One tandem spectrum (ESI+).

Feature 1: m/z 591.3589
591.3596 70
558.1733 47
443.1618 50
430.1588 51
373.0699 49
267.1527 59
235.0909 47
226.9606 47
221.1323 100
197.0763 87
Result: Tentative composition C26H55O14+. This scan alone may not settle the call. Much of the strong signal is not assigned to this ion. Observed at 3.0 min.

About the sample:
Organism or sample type: Homo sapiens
Mass spectrometer: maXis
Study design: Skin swabs from many body sites of two healthy volunteers were analysed by LC-MS/MS to map the molecular composition of the skin surface in 3D. Beauty products used by the subjects and blanks are also included.
Material: skin swab
Clinical group: healthy
Extract: ethanol-water (1:1)
Method: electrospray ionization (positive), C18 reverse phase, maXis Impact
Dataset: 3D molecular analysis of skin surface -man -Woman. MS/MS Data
